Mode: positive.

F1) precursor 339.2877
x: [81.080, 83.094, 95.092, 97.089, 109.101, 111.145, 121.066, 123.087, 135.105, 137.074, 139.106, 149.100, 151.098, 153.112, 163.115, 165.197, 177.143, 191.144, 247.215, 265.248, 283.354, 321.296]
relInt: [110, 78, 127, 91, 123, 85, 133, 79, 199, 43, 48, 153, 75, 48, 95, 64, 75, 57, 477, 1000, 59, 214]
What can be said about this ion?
Composition C21H39O3+; not identified further. A better scan would help confirm this. Some main peaks are unassigned, so the spectrum may be mixed. It comes off at 58.6 min.

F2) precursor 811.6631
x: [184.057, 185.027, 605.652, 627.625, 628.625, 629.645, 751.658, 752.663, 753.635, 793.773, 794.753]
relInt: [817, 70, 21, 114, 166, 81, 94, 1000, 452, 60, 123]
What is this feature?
A weak lead: SM 42:3;O2, C47H91N2O6P, [M+H]+. A better scan would help confirm this. It comes off at 59.0 min.
Assigned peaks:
  752.663 C46H91NO4P+ (CHNO2 lost)

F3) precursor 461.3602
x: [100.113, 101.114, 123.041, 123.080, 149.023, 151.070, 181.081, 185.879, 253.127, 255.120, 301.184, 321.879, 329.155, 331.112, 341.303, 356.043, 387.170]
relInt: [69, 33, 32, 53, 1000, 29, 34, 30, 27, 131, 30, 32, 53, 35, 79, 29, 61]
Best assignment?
Ion C29H49O4+, likely [M+H]+ of C29H48O4; structure open. Likely class: Benzene and substituted derivatives. It comes off at 59.5 min.
Ranked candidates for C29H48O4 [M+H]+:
  1-O-decyl 2-O-undecyl benzene-1,2-dicarboxylate, CCCCCCCCCCCOC(=O)c1ccccc1C(=O)OCCCCCCCCCC (0.16)
  2-henicosoxycarbonylbenzoic acid, CCCCCCCCCCCCCCCCCCCCCOC(=O)c1ccccc1C(=O)O (0.10)
  2-O-heptan-2-yl 1-O-tetradecyl benzene-1,2-dicarboxylate, CCCCCCCCCCCCCCOC(=O)c1ccccc1C(=O)OC(C)CCCCC (0.03)
  not listed (0.71)
Assigned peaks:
  341.303 C21H41O3+
  149.023 C8H5O3+
  123.080 C8H11O+

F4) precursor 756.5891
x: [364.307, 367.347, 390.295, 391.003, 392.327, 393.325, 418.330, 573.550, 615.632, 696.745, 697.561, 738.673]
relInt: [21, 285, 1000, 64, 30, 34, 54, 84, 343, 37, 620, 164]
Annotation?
Composition C43H83NO7P+; not identified further. A better scan would help confirm this. It comes off at 58.8 min.

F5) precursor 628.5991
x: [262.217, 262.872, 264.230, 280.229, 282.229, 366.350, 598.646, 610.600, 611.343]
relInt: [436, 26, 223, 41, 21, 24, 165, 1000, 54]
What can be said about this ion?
Composition C42H78NO2+; not identified further. A better scan would help confirm this. Some main peaks are unassigned, so the spectrum may be mixed. It comes off at 59.9 min.

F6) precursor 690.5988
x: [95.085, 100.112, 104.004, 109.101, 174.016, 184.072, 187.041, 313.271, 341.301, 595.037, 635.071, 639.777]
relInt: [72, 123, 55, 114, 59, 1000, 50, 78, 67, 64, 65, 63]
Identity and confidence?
Low-mass fragments fit 109.101 C8H13+, 100.112 C6H14N+, 95.085 C7H11+. It comes off at 58.9 min.

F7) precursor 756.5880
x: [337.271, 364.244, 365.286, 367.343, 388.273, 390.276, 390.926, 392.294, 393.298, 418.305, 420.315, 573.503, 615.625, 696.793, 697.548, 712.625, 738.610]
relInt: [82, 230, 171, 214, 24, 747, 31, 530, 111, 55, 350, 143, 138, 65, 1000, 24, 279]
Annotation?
Best ion formula, uncertain: C43H83NO7P+. A better scan would help confirm this. It comes off at 59.9 min.
Assigned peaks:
  697.548 C41H78O6P+ (C2H5NO lost)
  418.305 C22H45NO4P+
  392.294 C27H38NO+
  337.271 C21H37O3+

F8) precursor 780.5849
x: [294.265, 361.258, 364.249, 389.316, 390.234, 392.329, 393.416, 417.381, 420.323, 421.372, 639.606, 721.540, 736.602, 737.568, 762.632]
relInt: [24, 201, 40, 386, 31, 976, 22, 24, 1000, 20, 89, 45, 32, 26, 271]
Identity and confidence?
Best ion formula, uncertain: C45H83NO7P+. Likely class: Glycerophospholipids. It comes off at 59.8 min.
Assigned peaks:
  639.606 C44H79O2+
  389.316 C22H46O3P+

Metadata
Species: Mus musculus
Mass spectrometer: LTQ Orbitrap Velos Pro
Method: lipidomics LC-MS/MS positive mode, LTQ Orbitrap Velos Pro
Time: 1 days
Material: lung
Title: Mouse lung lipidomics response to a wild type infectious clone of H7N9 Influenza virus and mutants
Keywords: omics, lipidomics, H7N9
